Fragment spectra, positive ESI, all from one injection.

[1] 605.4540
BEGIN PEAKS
57.071 = 999 [C4H9+]
95.086 = 964 [C7H11+]
69.071 = 688 [C5H9+]
81.071 = 630 [C6H9+]
67.055 = 624 [C5H7+]
109.101 = 535 [C8H13+]
55.055 = 492 [C4H7+]
83.086 = 485 [C6H11+]
71.086 = 450 [C5H11+]
585.692 = 322
END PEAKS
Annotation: Tentatively the lipid PA O-30:1 (C33H65O7P, [M+H]+). This scan alone may not settle the call. Confidence 0.65. Retention time: 1190 s.

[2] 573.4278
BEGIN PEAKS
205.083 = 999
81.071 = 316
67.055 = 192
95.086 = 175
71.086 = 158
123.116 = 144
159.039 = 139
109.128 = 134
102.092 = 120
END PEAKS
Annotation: Best ion formula, uncertain: C37H58NaO3+. This scan alone may not settle the call. Retention time: 1195 s.

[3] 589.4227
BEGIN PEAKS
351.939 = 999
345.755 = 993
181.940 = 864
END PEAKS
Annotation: Best ion formula, uncertain: C32H62O7P+. This scan alone may not settle the call. Retention time: 1195 s.

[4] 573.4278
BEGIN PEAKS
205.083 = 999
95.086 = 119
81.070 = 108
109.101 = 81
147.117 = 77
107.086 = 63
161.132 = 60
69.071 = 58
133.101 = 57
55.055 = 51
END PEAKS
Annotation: Best ion formula, uncertain: C37H58NaO3+. Retention time: 1197 s.

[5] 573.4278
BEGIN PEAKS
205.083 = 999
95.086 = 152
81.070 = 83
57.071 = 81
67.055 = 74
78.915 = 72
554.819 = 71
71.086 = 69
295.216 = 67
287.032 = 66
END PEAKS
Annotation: Best ion formula, uncertain: C37H58NaO3+. This scan alone may not settle the call. Retention time: 1203 s.

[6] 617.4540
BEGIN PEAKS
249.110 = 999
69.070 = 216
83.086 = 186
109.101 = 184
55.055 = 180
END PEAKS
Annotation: Best ion formula, uncertain: C34H66O7P+. This scan alone may not settle the call. Retention time: 1204 s.

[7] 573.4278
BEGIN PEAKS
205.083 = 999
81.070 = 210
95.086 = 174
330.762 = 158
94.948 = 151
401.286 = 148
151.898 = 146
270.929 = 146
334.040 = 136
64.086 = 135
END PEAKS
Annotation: Best ion formula, uncertain: C37H58NaO3+. This scan alone may not settle the call. Some main peaks are unassigned, so the spectrum may be mixed. Retention time: 1206 s.

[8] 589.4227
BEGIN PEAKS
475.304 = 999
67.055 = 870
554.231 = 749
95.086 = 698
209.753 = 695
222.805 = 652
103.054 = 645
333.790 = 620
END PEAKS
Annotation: Best ion formula, uncertain: C32H62O7P+. This scan alone may not settle the call. Retention time: 1209 s.

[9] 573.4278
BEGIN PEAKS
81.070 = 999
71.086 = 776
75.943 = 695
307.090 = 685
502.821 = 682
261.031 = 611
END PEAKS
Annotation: Best ion formula, uncertain: C37H58NaO3+. This scan alone may not settle the call. Retention time: 1212 s.

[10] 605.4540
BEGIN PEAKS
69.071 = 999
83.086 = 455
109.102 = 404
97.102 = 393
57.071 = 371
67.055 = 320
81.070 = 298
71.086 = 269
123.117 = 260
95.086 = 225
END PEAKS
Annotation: Tentative formulas, best first: C33H66O7P+ (75% of fragment height). Top candidate: [M+H]+ of C33H65O7P. Under C33H66O7P+: assigned ions: 123.117 C9H15+, 109.102 C8H13+, 97.102 C7H13+, 95.086 C7H11+, 83.086 C6H11+, 81.070 C6H9+, 71.086 C5H11+, 69.071 C5H9+, 67.055 C5H7+, 57.071 C4H9+. Retention time: 1212 s.

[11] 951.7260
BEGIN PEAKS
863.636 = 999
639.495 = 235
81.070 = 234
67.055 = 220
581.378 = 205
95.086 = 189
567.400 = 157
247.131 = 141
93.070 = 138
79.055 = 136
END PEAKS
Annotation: Best ion formula, uncertain: C57H100NaO9+. Retention time: 1218 s.

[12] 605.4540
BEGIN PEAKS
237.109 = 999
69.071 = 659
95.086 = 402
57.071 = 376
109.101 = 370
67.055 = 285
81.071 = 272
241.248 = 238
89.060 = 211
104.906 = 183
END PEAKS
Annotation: Fragments with one fitting formula: 109.101 C8H13+, 95.086 C7H11+, 89.060 C4H9O2+, 81.071 C6H9+, 69.071 C5H9+, 67.055 C5H7+. Retention time: 1219 s.

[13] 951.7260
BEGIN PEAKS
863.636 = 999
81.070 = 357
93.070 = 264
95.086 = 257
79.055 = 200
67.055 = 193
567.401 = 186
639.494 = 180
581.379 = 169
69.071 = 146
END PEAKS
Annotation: Best ion formula, uncertain: C57H100NaO9+. Retention time: 1221 s.

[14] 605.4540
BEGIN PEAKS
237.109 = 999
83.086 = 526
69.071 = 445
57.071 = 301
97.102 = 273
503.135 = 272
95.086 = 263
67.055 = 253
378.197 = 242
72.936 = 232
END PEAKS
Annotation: Fragments with one fitting formula: 97.102 C7H13+, 95.086 C7H11+, 83.086 C6H11+, 69.071 C5H9+, 67.055 C5H7+. Retention time: 1222 s.

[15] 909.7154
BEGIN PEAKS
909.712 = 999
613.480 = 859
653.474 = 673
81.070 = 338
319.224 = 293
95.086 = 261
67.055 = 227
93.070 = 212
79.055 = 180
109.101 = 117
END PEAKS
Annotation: Fragments with one fitting formula: 109.101 C8H13+, 95.086 C7H11+, 93.070 C7H9+, 81.070 C6H9+, 79.055 C6H7+. Retention time: 1224 s.

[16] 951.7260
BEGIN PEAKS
863.631 = 999
81.070 = 659 [C6H9+]
639.495 = 532
67.055 = 466 [C5H7+]
95.086 = 363 [C7H11+]
79.055 = 352 [C6H7+]
93.070 = 338 [C7H9+]
951.716 = 280
109.102 = 260 [C8H13+]
651.456 = 251
END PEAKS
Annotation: Best ion formula, uncertain: C57H100NaO9+. Confidence 0.59. Retention time: 1224 s.

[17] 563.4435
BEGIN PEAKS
57.071 = 999 [C4H9+]
383.405 = 901
95.086 = 866 [C7H11+]
67.055 = 798 [C5H7+]
299.256 = 707
70.017 = 661
END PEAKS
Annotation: C36H60NaO3+; most likely C36H60O3 as [M+Na]+. No structure assigned. Class: Steroids and steroid derivatives. This scan alone may not settle the call. Confidence 0.74. Retention time: 1224 s.
Chance of each structure for C36H60O3 [M+Na]+: 0.12 CC(=O)CCCCCCC(=O)OC1CCC2(C)C(=CCC3C2CCC2(C)C(C(C)CCCC(C)C)CCC32)C1; 0.11 CC(C)CCCC(C)C1CCC2C3CC=C4CC(OC(=O)CCCCCCCC=O)CCC4(C)C3CCC12C; 0.77 other

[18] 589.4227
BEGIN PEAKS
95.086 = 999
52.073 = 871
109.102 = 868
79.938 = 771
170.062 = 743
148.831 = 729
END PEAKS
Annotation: Tentatively CCCCCCCCCCCCCC(=O)OCC(COP(=O)(O)OC)OC(=O)CCCCCCCCCCCCC or a related isomer (C32H63O8P, [M+H-H2O]+). Retention time: 1225 s.

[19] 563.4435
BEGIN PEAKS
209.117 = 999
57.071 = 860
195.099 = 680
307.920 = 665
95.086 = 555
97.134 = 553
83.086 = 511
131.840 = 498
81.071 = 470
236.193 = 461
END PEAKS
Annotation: Best ion formula, uncertain: C36H60NaO3+. This scan alone may not settle the call. Retention time: 1228 s.

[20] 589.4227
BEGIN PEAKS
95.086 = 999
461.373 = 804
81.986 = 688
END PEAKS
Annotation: Best ion formula, uncertain: C32H62O7P+. This scan alone may not settle the call. Retention time: 1229 s.

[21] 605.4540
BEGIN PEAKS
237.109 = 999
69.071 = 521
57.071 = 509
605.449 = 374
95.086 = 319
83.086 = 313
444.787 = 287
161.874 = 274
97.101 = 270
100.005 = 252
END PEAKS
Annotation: Fragments with one fitting formula: 97.101 C7H13+, 95.086 C7H11+, 83.086 C6H11+. Retention time: 1229 s.

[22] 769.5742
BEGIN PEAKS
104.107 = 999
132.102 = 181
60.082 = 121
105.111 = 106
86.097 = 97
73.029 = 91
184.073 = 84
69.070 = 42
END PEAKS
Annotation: Fragments with one fitting formula: 104.107 C5H14NO+, 86.097 C5H12N+, 73.029 C3H5O2+. Retention time: 1231 s.

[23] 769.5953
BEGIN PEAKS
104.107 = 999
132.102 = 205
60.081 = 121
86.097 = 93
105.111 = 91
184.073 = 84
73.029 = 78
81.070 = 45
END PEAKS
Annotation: Fragments with one fitting formula: 104.107 C5H14NO+, 86.097 C5H12N+, 73.029 C3H5O2+, 60.081 C3H10N+. Retention time: 1232 s.

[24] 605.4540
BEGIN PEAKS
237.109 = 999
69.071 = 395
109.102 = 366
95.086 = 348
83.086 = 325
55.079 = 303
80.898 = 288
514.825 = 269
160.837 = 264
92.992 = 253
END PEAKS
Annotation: Fragments with one fitting formula: 109.102 C8H13+, 95.086 C7H11+, 83.086 C6H11+. Retention time: 1233 s.

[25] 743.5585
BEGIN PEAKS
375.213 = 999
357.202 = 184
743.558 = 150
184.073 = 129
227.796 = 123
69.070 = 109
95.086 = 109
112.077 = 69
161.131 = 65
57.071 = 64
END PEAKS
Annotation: Fragments with one fitting formula: 95.086 C7H11+, 69.070 C5H9+, 57.071 C4H9+. Retention time: 1235 s.

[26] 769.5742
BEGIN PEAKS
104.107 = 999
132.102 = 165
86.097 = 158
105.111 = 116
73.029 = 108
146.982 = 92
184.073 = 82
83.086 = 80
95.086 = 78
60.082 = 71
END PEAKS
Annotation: Fragments with one fitting formula: 104.107 C5H14NO+, 95.086 C7H11+, 83.086 C6H11+, 73.029 C3H5O2+. Retention time: 1235 s.

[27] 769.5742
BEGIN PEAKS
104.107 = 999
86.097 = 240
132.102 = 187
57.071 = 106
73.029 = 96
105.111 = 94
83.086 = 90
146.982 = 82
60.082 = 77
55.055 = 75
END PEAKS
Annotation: Fragments with one fitting formula: 104.107 C5H14NO+, 86.097 C5H12N+, 83.086 C6H11+, 73.029 C3H5O2+. Retention time: 1240 s.

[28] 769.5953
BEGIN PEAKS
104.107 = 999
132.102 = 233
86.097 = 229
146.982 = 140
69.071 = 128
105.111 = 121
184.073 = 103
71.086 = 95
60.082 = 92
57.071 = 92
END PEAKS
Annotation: Fragments with one fitting formula: 132.102 C6H14NO2+, 104.107 C5H14NO+, 86.097 C5H12N+. Retention time: 1240 s.

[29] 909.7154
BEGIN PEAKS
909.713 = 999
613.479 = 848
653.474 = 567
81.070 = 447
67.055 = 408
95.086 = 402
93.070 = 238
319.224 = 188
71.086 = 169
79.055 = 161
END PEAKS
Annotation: Fragments with one fitting formula: 95.086 C7H11+, 93.070 C7H9+, 81.070 C6H9+, 79.055 C6H7+, 71.086 C5H11+, 67.055 C5H7+. Retention time: 1240 s.

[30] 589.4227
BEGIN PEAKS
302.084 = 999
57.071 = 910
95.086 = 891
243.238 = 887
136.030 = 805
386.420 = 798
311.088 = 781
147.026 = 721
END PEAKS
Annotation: Best ion formula, uncertain: C32H62O7P+. This scan alone may not settle the call. Retention time: 1241 s.

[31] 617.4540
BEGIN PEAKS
95.086 = 999 [C7H11+]
69.070 = 523 [C5H9+]
53.076 = 459
197.904 = 432
236.148 = 410
END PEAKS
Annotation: Likely the lipid PA 31:0 (C34H67O8P, [M+H-H2O]+). Confidence 0.72. Retention time: 1242 s.

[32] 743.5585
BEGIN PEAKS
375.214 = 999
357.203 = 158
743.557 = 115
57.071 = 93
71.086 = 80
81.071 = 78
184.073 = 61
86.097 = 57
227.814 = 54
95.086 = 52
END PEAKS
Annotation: Fragments with one fitting formula: 95.086 C7H11+, 86.097 C5H12N+, 81.071 C6H9+, 71.086 C5H11+. Retention time: 1243 s.

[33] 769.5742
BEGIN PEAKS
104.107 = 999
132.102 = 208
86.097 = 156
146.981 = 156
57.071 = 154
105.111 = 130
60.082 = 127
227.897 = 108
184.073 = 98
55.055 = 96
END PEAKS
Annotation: Fragments with one fitting formula: 104.107 C5H14NO+, 86.097 C5H12N+. Retention time: 1244 s.

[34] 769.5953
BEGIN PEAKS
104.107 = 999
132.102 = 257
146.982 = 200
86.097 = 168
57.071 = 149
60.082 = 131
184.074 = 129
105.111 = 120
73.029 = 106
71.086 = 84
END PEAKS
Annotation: Fragments with one fitting formula: 104.107 C5H14NO+, 86.097 C5H12N+. Retention time: 1244 s.

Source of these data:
Organism: Homo sapiens
Instrument: Q Exactive Plus
Material: blood plasma
Extract: MTBE/methanol
Clinical group: lean, no diabetes
Data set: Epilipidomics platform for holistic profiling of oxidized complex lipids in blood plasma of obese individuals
